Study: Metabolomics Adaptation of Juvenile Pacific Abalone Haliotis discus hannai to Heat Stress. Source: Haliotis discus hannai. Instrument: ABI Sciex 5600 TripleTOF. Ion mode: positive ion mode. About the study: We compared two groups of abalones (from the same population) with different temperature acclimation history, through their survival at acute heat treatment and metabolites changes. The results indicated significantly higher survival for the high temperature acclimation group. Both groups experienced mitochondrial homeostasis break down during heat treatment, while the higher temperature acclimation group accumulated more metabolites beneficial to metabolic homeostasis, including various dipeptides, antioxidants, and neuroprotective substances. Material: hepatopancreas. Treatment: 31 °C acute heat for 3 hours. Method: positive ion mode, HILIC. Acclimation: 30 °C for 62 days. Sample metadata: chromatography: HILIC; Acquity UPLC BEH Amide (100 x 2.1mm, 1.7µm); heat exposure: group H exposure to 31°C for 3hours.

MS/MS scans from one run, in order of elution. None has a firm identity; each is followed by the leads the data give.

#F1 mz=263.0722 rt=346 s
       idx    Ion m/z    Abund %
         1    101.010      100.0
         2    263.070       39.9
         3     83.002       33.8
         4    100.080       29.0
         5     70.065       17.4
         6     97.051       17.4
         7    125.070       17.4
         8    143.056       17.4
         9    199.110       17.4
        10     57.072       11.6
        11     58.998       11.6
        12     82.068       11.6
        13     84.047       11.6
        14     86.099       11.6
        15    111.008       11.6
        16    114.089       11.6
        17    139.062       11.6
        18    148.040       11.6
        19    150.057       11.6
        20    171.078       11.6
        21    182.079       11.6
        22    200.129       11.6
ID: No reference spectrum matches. Formula: undetermined. By mass alone: 86.099 C5H12N+, 70.065 C4H8N+. Often a marker: 70.065 (proline immonium); isomers are possible.

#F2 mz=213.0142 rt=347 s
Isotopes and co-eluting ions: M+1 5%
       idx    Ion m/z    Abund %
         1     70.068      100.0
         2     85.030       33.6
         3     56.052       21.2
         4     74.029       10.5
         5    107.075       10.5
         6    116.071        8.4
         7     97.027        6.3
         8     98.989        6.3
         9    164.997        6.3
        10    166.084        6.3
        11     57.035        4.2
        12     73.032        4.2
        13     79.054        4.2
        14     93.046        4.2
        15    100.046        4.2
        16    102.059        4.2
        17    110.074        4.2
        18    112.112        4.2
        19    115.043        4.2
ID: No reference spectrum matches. Formula: undetermined.

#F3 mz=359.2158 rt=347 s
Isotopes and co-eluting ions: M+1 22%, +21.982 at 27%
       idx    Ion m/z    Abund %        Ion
         1    196.135      100.0 C11H18NO2+
         2    210.145       71.7
         3    182.153       55.6
         4    114.056       41.6 C5H8NO2+
         5     86.061       19.4  C4H8NO+
         6    323.192       19.2
         7    100.116       14.1
         8    168.139       10.3 C10H18NO+
         9    228.157       10.3
        10     70.067        8.2   C4H8N+
        11     83.087        8.2   C6H11+
        12    126.061        8.2
        13    128.069        8.2
        14    141.104        8.2 C7H13N2O+
        15    213.162        8.2 C11H21N2O2+
        16    214.146        8.2 C11H20NO3+
        17    111.047        6.2
        18    169.102        6.2  C13H13+
        19    173.093        6.2 C7H13N2O3+
        20    197.144        6.2
        21    249.040        6.2
        22     55.056        4.1
ID: C17H31N2O6+; most likely C17H30N2O6 as [M+H]+. No structure assigned. Likely class: Carboxylic acids and derivatives. A better scan would help confirm this. (p = 0.90).
Structure candidates for C17H30N2O6 [M+H]+, most likely first: O=C(O)CCCCCNC(=O)CCCCC(=O)NCCCCC(=O)O (in silico) (0.13); other (0.87)

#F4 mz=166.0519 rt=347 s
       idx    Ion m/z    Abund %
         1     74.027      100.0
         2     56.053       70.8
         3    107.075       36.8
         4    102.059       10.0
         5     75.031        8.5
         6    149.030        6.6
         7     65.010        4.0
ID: The ion is C5H12NO3S+. Some main peaks are unassigned, so the spectrum may be mixed.

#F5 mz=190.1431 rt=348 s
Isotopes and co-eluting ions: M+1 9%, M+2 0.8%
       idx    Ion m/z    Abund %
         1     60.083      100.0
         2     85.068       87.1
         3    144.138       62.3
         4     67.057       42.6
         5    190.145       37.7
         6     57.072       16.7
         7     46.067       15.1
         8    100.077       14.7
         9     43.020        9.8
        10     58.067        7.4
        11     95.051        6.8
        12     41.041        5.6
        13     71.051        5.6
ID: C9H20NO3+; most likely C9H19NO3 as [M+H]+. No structure assigned. Some main peaks are unassigned, so the spectrum may be mixed.

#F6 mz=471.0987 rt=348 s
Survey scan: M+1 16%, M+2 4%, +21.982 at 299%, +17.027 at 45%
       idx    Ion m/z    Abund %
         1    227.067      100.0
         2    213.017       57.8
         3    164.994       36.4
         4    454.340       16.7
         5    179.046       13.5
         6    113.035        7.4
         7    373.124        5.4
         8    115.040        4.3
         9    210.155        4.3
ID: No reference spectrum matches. Candidate ion formulas, none certain: C15H24N2O13P+ 0.13.

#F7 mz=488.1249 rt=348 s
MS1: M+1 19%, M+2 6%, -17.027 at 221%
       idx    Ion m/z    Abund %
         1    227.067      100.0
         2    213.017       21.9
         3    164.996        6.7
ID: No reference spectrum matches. Formula: undetermined.

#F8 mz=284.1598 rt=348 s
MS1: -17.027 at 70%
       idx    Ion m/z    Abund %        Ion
         1     70.067      100.0   C4H8N+
         2    213.130       34.8
         3     44.052       22.3
         4    140.066       22.3
         5    141.104       22.3 C7H13N2O+
         6    116.076       16.7
         7    126.028       16.7
         8    152.056       16.7
         9    179.125       16.7
        10    197.140       16.7
        11    242.164       16.7
        12     89.061       11.1  C4H9O2+
        13     98.060       11.1  C5H8NO+
        14    100.078       11.1
        15    113.085       11.1
        16    169.096       11.1
        17    206.068       11.1
        18     40.965        5.6
        19     59.051        5.6   C3H7O+
        20     69.035        5.6   C4H5O+
        21     81.058        5.6
        22     85.077        5.6  C4H9N2+
ID: Best ion formula, uncertain: C13H22N3O4+. (p = 0.69).
Structure candidates for C13H21N3O4 [M+H]+, most likely first: Ala-Pro-Pro, CC(N)C(=O)N1CCCC1C(=O)N1CCCC1C(=O)O (0.43); Pro-Ala-Pro, CC(NC(=O)C1CCCN1)C(=O)N1CCCC1C(=O)O (0.06); other (0.51)

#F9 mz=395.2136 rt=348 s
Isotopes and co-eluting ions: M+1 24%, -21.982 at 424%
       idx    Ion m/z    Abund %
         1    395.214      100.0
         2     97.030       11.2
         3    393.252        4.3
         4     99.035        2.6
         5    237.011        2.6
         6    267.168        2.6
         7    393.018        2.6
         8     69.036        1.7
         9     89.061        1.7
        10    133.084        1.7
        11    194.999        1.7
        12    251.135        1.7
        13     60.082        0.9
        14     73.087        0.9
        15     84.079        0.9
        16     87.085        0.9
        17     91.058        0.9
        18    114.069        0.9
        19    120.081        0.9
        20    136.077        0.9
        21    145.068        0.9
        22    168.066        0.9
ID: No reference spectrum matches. Formula: undetermined. By mass alone: 89.061 C4H9O2+, 60.082 C3H10N+. Often a marker: 89.061 (polyethylene glycol unit); isomers are possible.

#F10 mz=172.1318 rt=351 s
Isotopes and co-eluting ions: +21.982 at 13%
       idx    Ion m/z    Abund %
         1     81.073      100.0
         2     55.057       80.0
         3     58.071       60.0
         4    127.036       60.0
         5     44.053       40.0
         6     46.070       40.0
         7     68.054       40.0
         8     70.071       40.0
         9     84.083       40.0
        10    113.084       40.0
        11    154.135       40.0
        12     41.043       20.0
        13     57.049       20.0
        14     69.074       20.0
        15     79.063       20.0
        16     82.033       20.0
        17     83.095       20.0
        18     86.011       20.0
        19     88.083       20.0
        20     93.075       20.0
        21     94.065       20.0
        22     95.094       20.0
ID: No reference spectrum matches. Formula: undetermined.

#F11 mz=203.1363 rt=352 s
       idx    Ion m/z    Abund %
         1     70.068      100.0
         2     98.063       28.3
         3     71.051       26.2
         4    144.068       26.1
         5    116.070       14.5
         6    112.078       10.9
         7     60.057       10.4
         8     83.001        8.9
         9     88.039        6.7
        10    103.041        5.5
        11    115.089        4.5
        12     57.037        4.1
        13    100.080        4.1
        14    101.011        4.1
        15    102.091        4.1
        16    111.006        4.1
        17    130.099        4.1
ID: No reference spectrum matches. Formula: undetermined.

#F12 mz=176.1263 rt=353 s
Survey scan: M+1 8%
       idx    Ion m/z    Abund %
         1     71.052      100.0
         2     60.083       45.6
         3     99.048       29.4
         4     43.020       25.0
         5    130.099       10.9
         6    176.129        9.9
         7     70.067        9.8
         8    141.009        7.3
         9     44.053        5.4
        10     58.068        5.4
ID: Best ion formula, uncertain: C8H18NO3+. Some main peaks are unassigned, so the spectrum may be mixed.

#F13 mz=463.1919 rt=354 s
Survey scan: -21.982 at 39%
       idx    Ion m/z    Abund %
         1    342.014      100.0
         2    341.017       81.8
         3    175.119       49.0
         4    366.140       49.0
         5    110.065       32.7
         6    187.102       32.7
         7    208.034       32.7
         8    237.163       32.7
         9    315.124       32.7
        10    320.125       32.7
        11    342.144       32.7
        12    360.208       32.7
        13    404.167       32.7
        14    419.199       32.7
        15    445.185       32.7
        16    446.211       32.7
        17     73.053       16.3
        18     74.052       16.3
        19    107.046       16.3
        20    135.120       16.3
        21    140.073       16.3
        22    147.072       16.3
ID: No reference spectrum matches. Formula: undetermined. Precursor loses H2O to 445.185. By mass alone: 140.073 C7H10NO2+.

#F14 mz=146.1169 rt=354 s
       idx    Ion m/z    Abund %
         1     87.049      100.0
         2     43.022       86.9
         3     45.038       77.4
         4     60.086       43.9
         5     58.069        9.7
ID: Best ion formula, uncertain: C7H16NO2+. This spectrum alone may not be enough to confirm it. Some main peaks are unassigned, so the spectrum may be mixed.

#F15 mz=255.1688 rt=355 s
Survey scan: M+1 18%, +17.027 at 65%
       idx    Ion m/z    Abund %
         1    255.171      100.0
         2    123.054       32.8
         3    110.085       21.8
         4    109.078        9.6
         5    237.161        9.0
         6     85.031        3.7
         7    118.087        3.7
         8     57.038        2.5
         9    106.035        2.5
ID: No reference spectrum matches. Formula: undetermined. Precursor loses H2O to 237.161. By mass alone: 118.087 C5H12NO2+.

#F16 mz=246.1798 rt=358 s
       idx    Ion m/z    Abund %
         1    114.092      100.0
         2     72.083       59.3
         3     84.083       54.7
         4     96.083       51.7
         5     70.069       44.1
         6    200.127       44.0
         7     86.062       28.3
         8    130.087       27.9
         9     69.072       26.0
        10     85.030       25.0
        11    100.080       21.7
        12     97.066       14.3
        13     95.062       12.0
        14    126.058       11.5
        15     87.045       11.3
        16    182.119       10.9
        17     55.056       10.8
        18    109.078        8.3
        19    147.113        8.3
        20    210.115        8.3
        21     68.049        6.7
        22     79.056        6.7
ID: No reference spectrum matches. Formula: undetermined. By mass alone: 147.113 C6H15N2O2+.

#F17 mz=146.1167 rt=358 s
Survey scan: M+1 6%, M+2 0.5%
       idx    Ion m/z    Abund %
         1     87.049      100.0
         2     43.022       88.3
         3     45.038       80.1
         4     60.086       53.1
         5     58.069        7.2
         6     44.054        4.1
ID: Best ion formula, uncertain: C7H16NO2+. This spectrum alone may not be enough to confirm it. Some main peaks are unassigned, so the spectrum may be mixed.

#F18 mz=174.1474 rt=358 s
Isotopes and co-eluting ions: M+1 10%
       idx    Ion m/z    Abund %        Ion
         1     60.082      100.0  C3H10N+
         2     69.072       96.9    C5H9+
         3     87.047       91.3
         4    174.148       30.3
         5     70.067       29.1   C4H8N+
         6    114.056       27.4
         7     73.067       24.4
         8     96.047       20.7
         9     41.042       19.3
        10     97.068       13.6
        11     55.057       11.2
        12     68.053       10.0
        13     58.067        9.9   C3H8N+
        14     44.053        7.9
        15     45.037        7.0
        16     71.053        6.4
        17     82.066        5.6   C5H8N+
        18     43.019        4.4   C2H3O+
ID: Best ion formula, uncertain: C9H20NO2+. (p = 0.86).
Structure candidates for C9H20NO2 [M]+, most likely first: 5-carboxypentyl(trimethyl)azanium, C[N+](C)(C)CCCCCC(=O)O (0.30); other (0.70)

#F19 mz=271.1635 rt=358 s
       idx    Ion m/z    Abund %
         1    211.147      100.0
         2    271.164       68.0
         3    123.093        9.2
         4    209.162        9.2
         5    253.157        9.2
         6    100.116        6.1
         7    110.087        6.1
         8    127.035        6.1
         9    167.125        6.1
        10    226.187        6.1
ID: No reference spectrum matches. Candidate ion formulas, none certain: C13H23N2O4+ 0.10. Precursor loses C2H4O2 to 211.147.

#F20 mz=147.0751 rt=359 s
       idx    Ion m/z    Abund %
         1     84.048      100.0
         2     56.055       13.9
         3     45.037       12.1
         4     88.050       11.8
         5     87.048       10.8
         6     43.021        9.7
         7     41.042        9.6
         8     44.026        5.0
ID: C5H11N2O3+; most likely C5H10N2O3 as [M+H]+. No structure assigned. Some main peaks are unassigned, so the spectrum may be mixed.

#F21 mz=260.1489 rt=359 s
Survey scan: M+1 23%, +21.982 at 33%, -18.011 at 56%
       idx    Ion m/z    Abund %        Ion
         1    114.092      100.0 C6H12NO+
         2    115.095       37.1
         3    170.156       29.1 C10H20NO+
         4    198.150       24.5 C11H20NO2+
         5    215.149       14.0
         6    214.142       10.0
         7     98.976        9.3
         8    100.077        8.8 C5H10NO+
         9    111.046        7.4  C6H7O2+
        10     96.083        7.1  C6H10N+
        11     46.068        6.2
        12     84.084        5.6
        13     69.070        4.3    C5H9+
ID: Best ion formula, uncertain: C12H22NO5+. (p = 0.51)

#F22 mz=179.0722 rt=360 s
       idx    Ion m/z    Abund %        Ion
         1     57.035      100.0   C3H5O+
         2     43.019       54.9   C2H3O+
         3     55.056       44.6
         4     71.015       35.6
         5    116.109       18.3
         6     75.048       15.0
         7     63.028       14.9   C2H7S+
         8    117.057       14.6
         9     58.069        7.7
        10     89.026        7.6
        11    176.129        6.7
        12     41.042        5.4
        13     45.036        5.4
        14     60.083        5.4
        15     99.046        5.4  C5H7O2+
ID: Tentatively (4-carboxy-3-hydroxybutyl)-dimethylsulfanium, C[S+](C)CCC(O)CC(=O)O (C7H15O3S, [M]+). (p = 0.63).
Structure candidates for C7H15O3S [M]+, most likely first: (4-carboxy-3-hydroxybutyl)-dimethylsulfanium, C[S+](C)CCC(O)CC(=O)O (0.63); other (0.37)
